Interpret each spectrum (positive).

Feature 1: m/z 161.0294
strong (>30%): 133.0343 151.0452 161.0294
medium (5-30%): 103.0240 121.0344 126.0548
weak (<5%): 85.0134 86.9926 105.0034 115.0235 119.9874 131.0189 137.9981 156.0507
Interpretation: Reads as magnesium adduct ion (MgC4H9O5+). Confidence 0.94. tR 0.3 min.

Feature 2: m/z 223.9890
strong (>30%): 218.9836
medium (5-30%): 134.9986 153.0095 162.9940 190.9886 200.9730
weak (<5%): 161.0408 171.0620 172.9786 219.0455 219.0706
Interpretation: Reads as metal adduct ion. Confidence 0.58. tR 0.3 min.

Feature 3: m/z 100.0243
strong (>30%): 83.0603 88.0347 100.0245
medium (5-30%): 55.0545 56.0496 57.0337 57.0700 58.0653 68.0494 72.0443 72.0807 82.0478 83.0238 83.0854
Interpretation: Unassigned. tR 0.3 min.

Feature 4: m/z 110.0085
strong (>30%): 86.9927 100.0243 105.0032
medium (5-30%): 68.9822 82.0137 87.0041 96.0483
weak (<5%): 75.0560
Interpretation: Reads as magnesium adduct ion (MgC3H4NO2+). Confidence 0.96. tR 0.3 min.

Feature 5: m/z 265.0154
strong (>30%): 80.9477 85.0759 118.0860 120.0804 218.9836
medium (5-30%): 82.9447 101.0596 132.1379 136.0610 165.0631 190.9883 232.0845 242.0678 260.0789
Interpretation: Not annotated. tR 0.3 min.

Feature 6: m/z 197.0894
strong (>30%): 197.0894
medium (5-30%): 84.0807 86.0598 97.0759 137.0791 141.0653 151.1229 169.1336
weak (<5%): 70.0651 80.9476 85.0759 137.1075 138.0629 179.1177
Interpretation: The ion is C7H14N2NaO3+. Another ion of the same compound would help confirm this. tR 0.3 min.

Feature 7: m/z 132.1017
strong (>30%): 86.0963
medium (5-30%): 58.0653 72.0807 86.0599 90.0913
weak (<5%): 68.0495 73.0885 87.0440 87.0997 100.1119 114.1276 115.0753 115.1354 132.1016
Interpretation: [M+H]+ of C6H13NO2; a weak lead is Leucine, CC(C)CC(N)C(=O)O or something close to it. Confidence 0.52. tR 0.3 min.
Peaks: 58.0653 = C3H8N+ (C3H6O2 lost); 68.0495 = C4H6N+ (C2H8O2 lost); 72.0807 = C4H10N+ (C2H4O2 lost); 86.0599 = C4H8NO+ (C2H6O lost); 86.0963 = C5H12N+ (CH2O2 lost); 90.0913 = C4H12NO+ (C2H2O lost); 132.1016 = precursor
Structure candidates for C6H13NO2 [M+H]+, most likely first: Leucine, CC(C)CC(N)C(=O)O: 0.52; Isoleucine, CCC(C)C(N)C(=O)O: 0.09; none of these: 0.39

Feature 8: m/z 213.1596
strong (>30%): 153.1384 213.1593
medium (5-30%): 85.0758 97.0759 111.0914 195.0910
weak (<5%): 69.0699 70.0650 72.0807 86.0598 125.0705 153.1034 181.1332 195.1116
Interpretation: Ion C11H21N2O2+, likely [M+H]+ of C11H20N2O2; structure open. Class: Carboxylic acids and derivatives. Confidence 0.74. tR 0.3 min.
Peaks: 69.0699 = C5H9+ (C6H12N2O2 lost); 70.0650 = C4H8N+ (C7H13NO2 lost); 72.0807 = C4H10N+ (C7H11NO2 lost); 85.0758 = C4H9N2+ (C7H12O2 lost); 86.0598 = C4H8NO+ (C7H13NO lost); 97.0759 = C5H9N2+ (C6H12O2 lost); 111.0914 = C6H11N2+ (C5H10O2 lost); 153.1384 = C9H17N2+ (C2H4O2 lost); 181.1332 = C10H17N2O+ (CH4O lost); 213.1593 = precursor
Structure candidates for C11H20N2O2 [M+H]+, most likely first: COC(=O)C(CC(C)C)NC1=NCCC1: 0.28; methyl 2-(2-iminopyrrolidin-1-yl)-4-methylpentanoate, COC(=O)C(CC(C)C)N1CCCC1=N: 0.06; none of these: 0.66

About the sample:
Source given for the study: community of organisms
Acquired on: Q Exactive Plus
Preparation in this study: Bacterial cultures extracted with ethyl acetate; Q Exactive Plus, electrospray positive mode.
Method: Q Exactive Plus, positive ESI
Extract: ethyl acetate
Material: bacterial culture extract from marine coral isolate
Title: 18 Bacterial Strains 03092020
